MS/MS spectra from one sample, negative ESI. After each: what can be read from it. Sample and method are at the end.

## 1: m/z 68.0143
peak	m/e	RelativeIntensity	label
1	40.9059	6
2	43.5499	7
3	50.0036	38	C3N-
4	50.1684	8
5	68.0144	100	C3H2NO- (precursor)
Call: C3H2NO-; most likely C3H3NO as [M-H]-. No structure assigned. Retention time: 18.3 min. CE 77.

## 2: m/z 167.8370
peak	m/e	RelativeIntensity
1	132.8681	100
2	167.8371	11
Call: Reads as inorganic or metal-containing ion. A better scan would help confirm this. Retention time: 18.4 min. CE 77.

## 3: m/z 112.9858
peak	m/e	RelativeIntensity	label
1	43.9965	12
2	57.0344	12
3	68.9959	100	CF3-
4	71.0550	11
5	74.9774	13
Call: [M-H]- of C2HF3O2; best candidate, uncertain: Trifluoroacetic acid, O=C(O)C(F)(F)F. Class: Carboxylic acids and derivatives. Retention time: 18.4 min. CE 77.
Structure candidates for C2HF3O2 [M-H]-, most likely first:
- Trifluoroacetic acid, O=C(O)C(F)(F)F 0.55
- 2,2-difluoro-2-hydroxyacetyl fluoride, O=C(F)C(O)(F)F 0.11
- 3,3,4-trifluorodioxetane, FC1OOC1(F)F 0.05
- other 0.29

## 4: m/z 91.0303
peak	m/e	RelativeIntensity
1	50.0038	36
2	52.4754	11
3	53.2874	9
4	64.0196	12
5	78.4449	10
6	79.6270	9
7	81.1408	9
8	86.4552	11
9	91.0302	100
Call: C5H3N2-; most likely C5H4N2 as [M-H]-. No structure assigned. Retention time: 18.4 min. CE 77.

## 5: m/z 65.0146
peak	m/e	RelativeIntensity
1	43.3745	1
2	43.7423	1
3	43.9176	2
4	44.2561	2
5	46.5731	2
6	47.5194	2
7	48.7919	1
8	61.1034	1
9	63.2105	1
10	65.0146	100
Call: Ion formula C3HN2-; adduct and structure open. A better scan would help confirm this. Retention time: 18.4 min. CE 77.

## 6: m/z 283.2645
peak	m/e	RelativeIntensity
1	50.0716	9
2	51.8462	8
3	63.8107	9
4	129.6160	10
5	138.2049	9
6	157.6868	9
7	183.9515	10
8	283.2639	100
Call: Ion formula C18H35O2-; adduct and structure open. A better scan would help confirm this. Retention time: 18.4 min. CE 77.

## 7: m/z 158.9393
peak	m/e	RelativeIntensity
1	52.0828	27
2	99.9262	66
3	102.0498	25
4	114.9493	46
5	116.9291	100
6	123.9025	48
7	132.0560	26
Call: Reads as inorganic or metal-containing ion. Retention time: 18.4 min. CE 77.

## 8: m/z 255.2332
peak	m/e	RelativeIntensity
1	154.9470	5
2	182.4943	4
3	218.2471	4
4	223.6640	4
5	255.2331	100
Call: Ion formula C16H31O2-; adduct and structure open. A better scan would help confirm this. Retention time: 18.4 min. CE 77.

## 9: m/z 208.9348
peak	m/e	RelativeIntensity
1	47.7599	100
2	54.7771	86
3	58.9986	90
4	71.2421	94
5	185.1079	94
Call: Ion formula probably C2H6ClO5S2-. Another ion of the same compound would help confirm this. Much of the strong signal is not assigned to this ion. Retention time: 18.4 min. CE 77.

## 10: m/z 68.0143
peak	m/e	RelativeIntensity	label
1	40.3569	10
2	49.5899	10
3	50.0037	74	C3N-
4	68.0144	100	C3H2NO- (precursor)
Call: C3H2NO-; most likely C3H3NO as [M-H]-. No structure assigned. A better scan would help confirm this. Retention time: 18.4 min. CE 77.

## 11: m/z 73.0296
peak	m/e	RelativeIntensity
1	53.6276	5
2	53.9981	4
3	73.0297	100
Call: Ion formula C3H5O2-; adduct and structure open. A better scan would help confirm this. Retention time: 18.4 min. CE 77.

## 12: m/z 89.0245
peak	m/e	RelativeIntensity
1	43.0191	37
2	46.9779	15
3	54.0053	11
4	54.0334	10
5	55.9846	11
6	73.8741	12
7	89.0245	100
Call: Ion formula C3H5O3-; adduct and structure open. Retention time: 18.4 min. CE 77.

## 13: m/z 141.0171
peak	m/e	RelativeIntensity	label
1	59.0139	100	C2H3O2-
2	91.3941	2
Call: Ion formula probably C4H6NaO4-. Another ion of the same compound would help confirm this. Retention time: 18.4 min. CE 77.

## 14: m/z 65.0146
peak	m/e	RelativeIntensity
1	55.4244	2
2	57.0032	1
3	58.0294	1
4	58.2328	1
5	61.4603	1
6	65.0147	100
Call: Ion formula C3HN2-; adduct and structure open. A better scan would help confirm this. Retention time: 18.5 min. CE 77.

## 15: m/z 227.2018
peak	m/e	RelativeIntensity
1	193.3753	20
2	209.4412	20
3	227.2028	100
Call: Ion formula probably C14H27O2-. A better scan would help confirm this. Retention time: 18.5 min. CE 77.

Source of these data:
Mass spectrometer: Thermo Orbitrap Exploris 240
Sample: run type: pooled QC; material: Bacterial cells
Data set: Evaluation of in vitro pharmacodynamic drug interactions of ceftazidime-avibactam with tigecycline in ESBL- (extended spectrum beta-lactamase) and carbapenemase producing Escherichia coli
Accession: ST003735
